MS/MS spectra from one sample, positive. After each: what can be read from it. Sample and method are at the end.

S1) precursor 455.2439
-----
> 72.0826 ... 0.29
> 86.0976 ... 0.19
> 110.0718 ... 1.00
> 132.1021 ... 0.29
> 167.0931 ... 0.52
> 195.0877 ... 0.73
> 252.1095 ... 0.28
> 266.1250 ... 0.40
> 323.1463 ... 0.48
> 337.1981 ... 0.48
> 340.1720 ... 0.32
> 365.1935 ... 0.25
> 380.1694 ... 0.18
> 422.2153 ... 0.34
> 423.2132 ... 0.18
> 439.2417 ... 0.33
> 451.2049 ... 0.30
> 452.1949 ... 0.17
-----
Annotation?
Fragments with one fitting formula: 86.0976 C5H12N+. No confident formula. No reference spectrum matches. It comes off at 3.1 min.

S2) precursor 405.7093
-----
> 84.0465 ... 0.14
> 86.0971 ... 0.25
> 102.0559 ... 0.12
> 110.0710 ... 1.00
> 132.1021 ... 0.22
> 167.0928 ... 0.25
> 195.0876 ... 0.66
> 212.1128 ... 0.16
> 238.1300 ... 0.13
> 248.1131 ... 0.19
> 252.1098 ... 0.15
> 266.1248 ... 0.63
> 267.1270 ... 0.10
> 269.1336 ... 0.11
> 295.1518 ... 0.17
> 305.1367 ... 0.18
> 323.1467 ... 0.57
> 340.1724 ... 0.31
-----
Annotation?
Fragments with one fitting formula: 110.0710 C5H8N3+, 102.0559 C4H8NO2+, 86.0971 C5H12N+. No confident formula. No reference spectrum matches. It comes off at 2.6 min.

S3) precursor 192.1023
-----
> 106.0656 ... 0.08 C7H8N+ loss of C4H6O2
> 107.0741 ... 0.05
> 108.0805 ... 0.20 C7H10N+ loss of C4H4O2
> 109.0768 ... 0.03
> 122.0607 ... 0.07 C7H8NO+ loss of C4H6O
> 134.0609 ... 0.24 C8H8NO+ loss of C3H6O
> 135.0446 ... 0.07 C8H7O2+ loss of C3H7N
> 135.0929 ... 0.11
> 136.1001 ... 0.27
> 149.1076 ... 0.21
> 150.0919 ... 0.54 C9H12NO+ loss of C2H2O
> 151.0904 ... 0.05
> 151.1184 ... 0.02
> 164.0697 ... 0.07
> 174.0926 ... 0.04 C11H12NO+ loss of H2O
> 177.1027 ... 0.03
> 181.0734 ... 0.25
> 192.1021 ... 1.00 C11H14NO2+ (precursor)
-----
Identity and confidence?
The ion is C11H14NO2+. This scan alone may not settle the call. It comes off at 2.7 min.

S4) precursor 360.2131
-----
> 72.0821 ... 0.11
> 84.0459 ... 0.07
> 86.0986 ... 0.06
> 102.0548 ... 0.19 C4H8NO2+
> 132.1008 ... 0.14
> 138.0916 ... 0.13 C8H12NO+
> 155.1175 ... 0.07 C8H15N2O+
> 156.1021 ... 0.17 C8H14NO2+
> 157.1048 ... 0.03
> 183.1127 ... 0.72 C9H15N2O2+ loss of C7H15NO4
> 184.1145 ... 0.05
> 201.1230 ... 1.00 C9H17N2O3+ loss of C7H13NO3
> 202.1269 ... 0.10
> 230.1638 ... 0.04
> 231.1656 ... 0.03
> 245.1737 ... 0.08
-----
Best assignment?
[M+H]+ of C16H29N3O6; a weak lead is Glu-Val-Leu, CC(C)CC(NC(=O)C(NC(=O)C(N)CCC(=O)O)C(C)C)C(=O)O or something close to it. It comes off at 2.6 min.
Ranked candidates for C16H29N3O6 [M+H]+: Glu-Val-Leu, CC(C)CC(NC(=O)C(NC(=O)C(N)CCC(=O)O)C(C)C)C(=O)O, p=0.17; Glu-Val-Ile, CCC(C)C(NC(=O)C(NC(=O)C(N)CCC(=O)O)C(C)C)C(=O)O, p=0.11; none of these, p=0.72

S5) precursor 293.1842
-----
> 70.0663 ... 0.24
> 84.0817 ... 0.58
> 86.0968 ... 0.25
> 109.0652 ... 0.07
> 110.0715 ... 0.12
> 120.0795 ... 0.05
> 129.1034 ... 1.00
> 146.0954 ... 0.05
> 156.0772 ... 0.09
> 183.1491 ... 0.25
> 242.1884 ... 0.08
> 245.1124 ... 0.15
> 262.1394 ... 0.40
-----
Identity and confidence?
Fragments with one fitting formula: 129.1034 C6H13N2O+, 86.0968 C5H12N+, 84.0817 C5H10N+, 70.0663 C4H8N+. No confident formula. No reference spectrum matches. It comes off at 2.9 min.

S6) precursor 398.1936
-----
> 70.0670 ... 0.05
> 86.0967 ... 0.07 C5H12N+
> 95.0871 ... 0.05
> 104.1076 ... 0.26 C5H14NO+
> 110.0719 ... 0.04
> 125.0007 ... 0.09 C2H6O4P+
> 169.1325 ... 0.06
> 184.0730 ... 1.00 C5H15NO4P+
> 185.0753 ... 0.05
> 215.1278 ... 0.07 C11H19O4+ loss of C5H14NO4P
> 380.1820 ... 0.04
> 398.1921 ... 0.14 C16H33NO8P+ (precursor)
-----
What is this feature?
Ion formula probably C16H33NO8P+. It comes off at 2.8 min.
Ranked candidates for C16H32NO8P [M+H]+: CCCC(=O)OCC(COP(=O)([O-])OCC[N+](C)(C)C)OC(=O)CCC, p=0.21; none of these, p=0.79

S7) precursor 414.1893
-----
> 83.0886 ... 0.03
> 86.0968 ... 0.09 C5H12N+
> 104.1079 ... 0.23 C5H14NO+
> 110.0724 ... 0.04
> 125.0014 ... 0.17
> 129.1024 ... 0.05
> 157.0871 ... 0.03
> 166.0631 ... 0.03
> 184.0733 ... 1.00 C5H15NO4P+
> 185.0758 ... 0.06
> 231.1200 ... 0.04
> 396.1801 ... 0.04
> 414.1901 ... 0.12 C16H33NO9P+ (precursor)
-----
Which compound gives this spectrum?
A weak lead: LPC 8:1;O2, C16H32NO9P, [M+H]+. It comes off at 2.8 min.

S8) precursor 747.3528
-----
> 185.0912 ... 0.08
> 213.0860 ... 0.20
> 230.1167 ... 0.08
> 231.0614 ... 0.36 C8H11N2O6+
> 242.1481 ... 0.21 C6H20N5O5+
> 287.1321 ... 0.27 C6H19N6O7+
> 288.1183 ... 0.17
> 302.1354 ... 0.19
> 305.1463 ... 0.32
> 330.1299 ... 1.00
> 331.1297 ... 0.11
> 415.2123 ... 0.06
> 418.2328 ... 0.11
> 443.2156 ... 0.35
> 444.2133 ... 0.06 C23H30N3O6+
> 571.2694 ... 0.14
> 672.3251 ... 0.09 C28H46N7O12+ loss of C2H5NO2
> 729.3376 ... 0.12
-----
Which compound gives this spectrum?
Ion C30H51N8O14+, likely [M+H]+ of C30H50N8O14; structure open. It comes off at 2.8 min.

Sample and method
Source given for the study: food metagenome
Instrument: maXis
Method: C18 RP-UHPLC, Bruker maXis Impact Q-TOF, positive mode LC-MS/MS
Material: food and beverage
Extract: ethanol
Data set: Global Foodomics dataset 3500
Tags: food
Accession: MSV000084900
